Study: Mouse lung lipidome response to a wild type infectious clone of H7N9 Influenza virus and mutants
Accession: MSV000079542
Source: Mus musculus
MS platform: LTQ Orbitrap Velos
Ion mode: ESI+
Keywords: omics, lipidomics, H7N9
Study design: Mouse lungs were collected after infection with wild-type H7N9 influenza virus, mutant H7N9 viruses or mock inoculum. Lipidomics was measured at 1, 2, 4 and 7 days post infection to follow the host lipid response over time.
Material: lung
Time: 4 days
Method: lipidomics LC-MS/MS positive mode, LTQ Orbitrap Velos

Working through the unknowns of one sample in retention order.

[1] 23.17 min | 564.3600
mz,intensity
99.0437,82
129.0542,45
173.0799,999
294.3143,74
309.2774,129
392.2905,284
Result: Assigned ions: 392.2905 C20H43NO4P+, 309.2774 C20H37O2+, 173.0799 C8H13O4+. Ion formula probably C28H55NO8P+.

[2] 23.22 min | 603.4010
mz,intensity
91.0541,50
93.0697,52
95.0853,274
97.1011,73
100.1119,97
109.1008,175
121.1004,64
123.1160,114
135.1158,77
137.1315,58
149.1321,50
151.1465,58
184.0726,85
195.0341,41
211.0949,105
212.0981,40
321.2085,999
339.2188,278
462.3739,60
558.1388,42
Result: By mass alone: 123.1160 C9H15+, 109.1008 C8H13+, 95.0853 C7H11+. No formula scored well. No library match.

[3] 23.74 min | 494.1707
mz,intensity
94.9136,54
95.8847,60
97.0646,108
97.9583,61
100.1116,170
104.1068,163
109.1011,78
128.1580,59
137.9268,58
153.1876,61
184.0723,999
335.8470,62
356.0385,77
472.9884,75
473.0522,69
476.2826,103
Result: By mass alone: 104.1068 C5H14NO+, 100.1116 C6H14N+, 97.0646 C6H9O+. No formula scored well. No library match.

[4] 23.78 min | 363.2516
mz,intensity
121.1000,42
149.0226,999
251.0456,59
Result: Candidate ion formulas, none certain: C22H35O4+ 0.69. If right, neutral C22H34O4, [M+H]+. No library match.

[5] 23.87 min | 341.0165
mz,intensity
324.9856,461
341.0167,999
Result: Candidate ion formulas, none certain: C10H15O9P2+ 0.45; C14H14ClN2O2S2+ 0.25. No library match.

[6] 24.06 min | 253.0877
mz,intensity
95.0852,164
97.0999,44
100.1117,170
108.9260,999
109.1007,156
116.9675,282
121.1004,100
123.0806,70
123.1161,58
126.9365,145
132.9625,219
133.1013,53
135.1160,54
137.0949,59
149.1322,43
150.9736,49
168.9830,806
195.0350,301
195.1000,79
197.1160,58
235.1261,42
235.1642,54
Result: By mass alone: 121.1004 C9H13+, 109.1007 C8H13+, 95.0852 C7H11+. No formula scored well. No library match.

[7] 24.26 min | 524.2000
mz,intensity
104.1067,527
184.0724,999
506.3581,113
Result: By mass alone: 104.1067 C5H14NO+. Candidate ion formulas, none certain: C27H30N3O8+ 0.13. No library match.

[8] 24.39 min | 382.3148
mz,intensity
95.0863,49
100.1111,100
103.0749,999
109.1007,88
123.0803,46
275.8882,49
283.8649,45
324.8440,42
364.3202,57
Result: By mass alone: 109.1007 C8H13+, 103.0749 C5H11O2+, 100.1111 C6H14N+. No formula scored well. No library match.
